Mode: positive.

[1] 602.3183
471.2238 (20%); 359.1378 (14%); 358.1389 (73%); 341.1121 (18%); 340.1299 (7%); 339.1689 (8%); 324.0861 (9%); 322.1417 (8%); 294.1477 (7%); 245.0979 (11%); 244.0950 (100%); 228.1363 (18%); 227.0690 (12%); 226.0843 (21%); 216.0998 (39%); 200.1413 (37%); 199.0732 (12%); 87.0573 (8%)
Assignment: [M+H]+ of C25H43N7O10; a weak lead is CC(C)CC(NC(=O)C(CC(C)C)NC(=O)C(CC(N)=O)NC(=O)C(CCC(=O)O)NC(=O)C(N)CC(N)=O)C(=O)O or something close to it. Elutes at 3.6 min.
Possible structures for C25H43N7O10 [M+H]+ (probability): 18% CC(C)CC(NC(=O)C(CC(C)C)NC(=O)C(CC(N)=O)NC(=O)C(CCC(=O)O)NC(=O)C(N)CC(N)=O)C(=O)O; 3% CCC(C)C(NC(=O)C(CC(N)=O)NC(=O)C(CCC(=O)O)NC(=O)C(N)CC(N)=O)C(=O)NC(CC(C)C)C(=O)O (in silico); 79% none of these
Peak assignments: 339.1689: C15H23N4O5+; 228.1363: C10H18N3O3+; 227.0690: C10H7N6O+

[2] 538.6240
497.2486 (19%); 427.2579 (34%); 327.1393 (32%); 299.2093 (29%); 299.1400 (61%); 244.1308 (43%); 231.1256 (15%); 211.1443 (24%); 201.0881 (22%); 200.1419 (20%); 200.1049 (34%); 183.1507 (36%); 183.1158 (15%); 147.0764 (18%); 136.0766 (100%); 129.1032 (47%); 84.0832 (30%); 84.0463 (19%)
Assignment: Small ions: 147.0764 C5H11N2O3+, 136.0766 C8H10NO+. Often a marker: 136.0766 (tyrosine immonium); isomers are possible. No confident formula. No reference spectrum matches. Elutes at 3.6 min.

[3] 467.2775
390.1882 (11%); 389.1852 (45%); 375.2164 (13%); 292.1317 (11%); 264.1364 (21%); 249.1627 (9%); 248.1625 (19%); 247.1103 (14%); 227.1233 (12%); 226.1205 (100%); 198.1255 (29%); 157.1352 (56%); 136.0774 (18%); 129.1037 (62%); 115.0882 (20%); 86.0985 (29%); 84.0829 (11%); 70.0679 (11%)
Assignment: Small ions: 157.1352 C8H17N2O+, 115.0882 C5H11N2O+. No confident formula. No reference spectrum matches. Elutes at 3.6 min.

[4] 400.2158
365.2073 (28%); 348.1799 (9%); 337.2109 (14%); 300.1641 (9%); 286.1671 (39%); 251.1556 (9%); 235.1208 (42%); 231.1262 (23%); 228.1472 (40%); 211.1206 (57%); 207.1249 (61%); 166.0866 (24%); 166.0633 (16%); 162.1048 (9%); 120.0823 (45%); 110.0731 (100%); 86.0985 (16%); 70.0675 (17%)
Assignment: Small ions: 120.0823 C8H10N+. Often a marker: 120.0823 (phenylalanine immonium); isomers are possible. No confident formula. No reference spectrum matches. Elutes at 3.7 min.

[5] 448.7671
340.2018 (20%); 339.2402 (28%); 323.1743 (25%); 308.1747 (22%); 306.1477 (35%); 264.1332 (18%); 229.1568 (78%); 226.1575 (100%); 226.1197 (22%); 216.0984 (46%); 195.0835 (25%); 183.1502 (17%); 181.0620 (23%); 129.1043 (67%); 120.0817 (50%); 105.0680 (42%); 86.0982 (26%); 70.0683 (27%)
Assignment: Small ions: 120.0817 C8H10N+. Often a marker: 120.0817 (phenylalanine immonium); isomers are possible. No confident formula. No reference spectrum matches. Elutes at 3.7 min.

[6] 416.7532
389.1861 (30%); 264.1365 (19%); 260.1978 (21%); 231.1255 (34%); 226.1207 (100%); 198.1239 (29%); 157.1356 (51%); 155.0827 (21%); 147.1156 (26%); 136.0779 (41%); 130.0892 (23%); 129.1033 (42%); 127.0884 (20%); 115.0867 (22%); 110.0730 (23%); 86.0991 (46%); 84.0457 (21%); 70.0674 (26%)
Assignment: Small ions: 115.0867 C5H11N2O+, 84.0457 C4H6NO+. Often a marker: 84.0457 (glutamate or glutamine fragment); isomers are possible. No confident formula. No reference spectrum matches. Elutes at 3.6 min.

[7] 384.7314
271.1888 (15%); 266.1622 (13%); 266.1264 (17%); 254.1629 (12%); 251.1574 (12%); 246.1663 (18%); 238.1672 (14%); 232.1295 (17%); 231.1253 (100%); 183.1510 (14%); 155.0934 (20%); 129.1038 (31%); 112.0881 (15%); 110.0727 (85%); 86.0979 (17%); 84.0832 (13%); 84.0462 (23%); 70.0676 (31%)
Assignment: Small ions: 86.0979 C5H12N+. Often a marker: 86.0979 (leucine or isoleucine immonium); isomers are possible. No confident formula. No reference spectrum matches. Elutes at 3.5 min.

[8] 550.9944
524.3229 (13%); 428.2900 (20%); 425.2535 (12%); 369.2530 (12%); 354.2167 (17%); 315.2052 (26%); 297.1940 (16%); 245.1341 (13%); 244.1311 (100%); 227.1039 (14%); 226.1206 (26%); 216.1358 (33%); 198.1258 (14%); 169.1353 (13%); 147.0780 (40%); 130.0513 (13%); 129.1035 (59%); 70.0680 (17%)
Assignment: Small ions: 169.1353 C9H17N2O+, 130.0513 C5H8NO3+. No confident formula. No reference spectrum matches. Elutes at 3.7 min.

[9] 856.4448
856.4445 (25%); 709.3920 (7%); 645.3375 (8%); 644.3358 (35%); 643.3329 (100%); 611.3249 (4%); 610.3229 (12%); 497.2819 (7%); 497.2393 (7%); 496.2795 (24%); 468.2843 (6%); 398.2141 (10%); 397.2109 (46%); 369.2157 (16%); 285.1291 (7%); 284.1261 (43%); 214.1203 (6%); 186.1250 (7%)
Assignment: Likely formula C37H61N9O14 ([M+H]+, ion C37H62N9O14+). Elutes at 3.5 min.
Possible structures for C37H61N9O14 [M+H]+ (probability): 7% CCC(C)C(NC(=O)C(CCC(=O)O)NC(=O)CNC(=O)C1CCCN1C(=O)C(NC(=O)C(N)CC(N)=O)C(C)C)C(=O)NC(C(=O)NC(CCC(=O)O)C(=O)O)C(C)C (in silico); 4% CC(C)CC(NC(=O)C(CCC(=O)O)NC(=O)CNC(=O)C1CCCN1C(=O)C(NC(=O)C(N)CC(N)=O)C(C)C)C(=O)NC(C(=O)NC(CCC(=O)O)C(=O)O)C(C)C (in silico); 89% none of these
Peak assignments: 856.4445: C37H62N9O14+ (precursor); 214.1203: C9H16N3O3+; 186.1250: C8H16N3O2+

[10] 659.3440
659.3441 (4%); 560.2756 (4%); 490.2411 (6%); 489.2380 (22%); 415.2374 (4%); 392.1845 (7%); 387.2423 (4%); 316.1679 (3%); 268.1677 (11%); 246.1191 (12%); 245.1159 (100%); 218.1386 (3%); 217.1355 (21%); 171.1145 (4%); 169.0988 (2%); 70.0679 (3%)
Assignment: [M+H]+ of C32H46N6O9; probably CC(NC(=O)C(N)C(C)C)C(=O)N1CCCC1C(=O)NC(Cc1ccccc1)C(=O)N1CCCC1C(=O)NC(CCC(=O)O)C(=O)O or a near isomer. Class: Carboxylic acids and derivatives. Elutes at 3.7 min.
Possible structures for C32H46N6O9 [M+H]+ (probability): 80% CC(NC(=O)C(N)C(C)C)C(=O)N1CCCC1C(=O)NC(Cc1ccccc1)C(=O)N1CCCC1C(=O)NC(CCC(=O)O)C(=O)O; 20% none of these
Peak assignments: 659.3441: C32H47N6O9+ (precursor); 392.1845: C19H26N3O6+; 268.1677: C13H22N3O3+; 217.1355: C13H17N2O+

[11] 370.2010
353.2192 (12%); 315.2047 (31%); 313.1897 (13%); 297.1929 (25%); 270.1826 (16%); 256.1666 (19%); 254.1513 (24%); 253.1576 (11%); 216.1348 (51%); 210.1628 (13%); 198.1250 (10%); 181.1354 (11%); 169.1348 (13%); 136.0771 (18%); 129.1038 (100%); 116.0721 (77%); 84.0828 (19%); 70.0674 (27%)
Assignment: Best ion formula, uncertain: C22H28NO4+. Elutes at 3.6 min.

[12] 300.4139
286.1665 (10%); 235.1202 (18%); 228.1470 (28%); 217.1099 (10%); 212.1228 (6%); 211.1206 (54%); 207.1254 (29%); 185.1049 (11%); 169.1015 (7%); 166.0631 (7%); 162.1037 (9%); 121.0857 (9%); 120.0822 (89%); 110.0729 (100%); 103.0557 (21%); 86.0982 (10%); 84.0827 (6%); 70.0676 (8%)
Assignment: No confident formula. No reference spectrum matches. Elutes at 3.7 min.

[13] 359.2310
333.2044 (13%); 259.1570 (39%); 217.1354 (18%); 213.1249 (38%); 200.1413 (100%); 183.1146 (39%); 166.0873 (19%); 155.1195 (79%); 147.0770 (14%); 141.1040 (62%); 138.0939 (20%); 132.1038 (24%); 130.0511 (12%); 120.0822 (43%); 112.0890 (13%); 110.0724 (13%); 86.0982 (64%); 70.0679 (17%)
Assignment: Likely formula C16H30N4O5 ([M+H]+, ion C16H31N4O5+). Elutes at 3.5 min.
Possible structures for C16H30N4O5 [M+H]+ (probability): 30% Asn-Leu-Leu, CC(C)CC(NC(=O)C(CC(C)C)NC(=O)C(N)CC(N)=O)C(=O)O; 70% none of these
Peak assignments: 259.1570: C14H19N4O+; 217.1354: C13H17N2O+; 213.1249: C10H17N2O3+; 183.1146: C9H15N2O2+; 166.0873: C9H12NO2+; 155.1195: C8H15N2O+; 147.0770: C5H11N2O3+; 130.0511: C5H8NO3+; 120.0822: C8H10N+; 110.0724: C5H8N3+

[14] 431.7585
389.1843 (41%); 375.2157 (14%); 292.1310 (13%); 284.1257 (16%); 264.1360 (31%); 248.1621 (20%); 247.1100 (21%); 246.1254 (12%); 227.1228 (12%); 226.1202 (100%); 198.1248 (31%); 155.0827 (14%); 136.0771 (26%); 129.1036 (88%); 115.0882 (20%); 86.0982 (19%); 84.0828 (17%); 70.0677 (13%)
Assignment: Small ions: 136.0771 C8H10NO+. Often a marker: 136.0771 (tyrosine immonium); isomers are possible. No confident formula. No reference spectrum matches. Elutes at 3.5 min.

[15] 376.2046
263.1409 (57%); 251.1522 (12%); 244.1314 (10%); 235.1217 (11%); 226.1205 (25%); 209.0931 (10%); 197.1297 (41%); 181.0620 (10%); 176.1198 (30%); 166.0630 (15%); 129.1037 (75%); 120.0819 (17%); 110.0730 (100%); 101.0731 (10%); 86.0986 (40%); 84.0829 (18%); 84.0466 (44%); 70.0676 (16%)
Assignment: Small ions: 120.0819 C8H10N+. Often a marker: 120.0819 (phenylalanine immonium); isomers are possible. No confident formula. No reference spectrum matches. Elutes at 3.6 min.

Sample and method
Source given for the study: food metagenome
MS platform: maXis
Run details: method: C18 reverse phase, positive ESI, maXis Impact HD; material: food; extract: ethanol-water
Dataset: GFOP - Food - Plate1-26;28
Tags: Food, Global FoodOmics, GFOP, Beverage
Repository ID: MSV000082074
